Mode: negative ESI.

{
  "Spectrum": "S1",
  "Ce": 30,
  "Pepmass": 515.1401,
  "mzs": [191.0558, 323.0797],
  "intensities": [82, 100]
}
Tentative composition C22H27O14-. Observed at 2.7 min.

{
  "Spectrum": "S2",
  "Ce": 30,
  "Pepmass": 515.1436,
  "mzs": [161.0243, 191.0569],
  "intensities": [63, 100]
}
The ion is C22H27O14-. This scan alone may not settle the call. Confidence 0.90. Observed at 2.7 min.
Ranked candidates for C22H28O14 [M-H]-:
8% O=C(C=Cc1ccc(O)c(OC2OC(CO)C(O)C(O)C2O)c1)OC1CC(O)(C(=O)O)CC(O)C1O (in silico)
3% O=C(C=Cc1ccc(O)c(OC2OC(CO)C(O)C(O)C2O)c1)OC1(C(=O)O)CC(O)C(O)C(O)C1 (in silico)
89% none of these

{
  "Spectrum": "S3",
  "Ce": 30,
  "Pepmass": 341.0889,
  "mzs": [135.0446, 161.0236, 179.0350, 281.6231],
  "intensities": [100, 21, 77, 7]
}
Neutral losses: C6H10O5 to 179.0350, C6H12O6 to 161.0236. Fragments: 179.0350 C9H7O4-, 161.0236 C9H5O3-, 135.0446 C8H7O2-. Likely Caffeic acid hexoside, O=C(C=Cc1ccc(O)c(O)c1)OC1OC(CO)C(O)C(O)C1O or a close isomer (C15H18O9, [M-H]-). Confidence 0.81. Observed at 2.7 min.
Ranked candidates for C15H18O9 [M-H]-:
13% Caffeic acid hexoside, O=C(C=Cc1ccc(O)c(O)c1)OC1OC(CO)C(O)C(O)C1O
5% O=C(C=Cc1ccc(O)c(O)c1)OC1C(O)C(O)C(O)C(O)C1O
5% O=CC(OC(=O)C=Cc1ccc(O)c(O)c1)C(O)C(O)C(O)CO
4% Glucocaffeic acid, O=C(O)C=Cc1ccc(OC2OC(CO)C(O)C(O)C2O)c(O)c1
3% Caffeic acid 3-glucoside, O=C(O)C=Cc1ccc(O)c(OC2OC(CO)C(O)C(O)C2O)c1
70% none of these

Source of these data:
Sample origin: Ipomoea batatas
Mass spectrometer: Shimadzu LCMS-9030
Strain: Atacama
Method: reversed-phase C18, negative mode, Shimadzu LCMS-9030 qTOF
Material: leaves
Extract: 80% methanol
Run details: number: 3
Data set: Metabolomic profiles of sweet potato (Ipomoea batatas) cultivars: Insights into biochemical differences
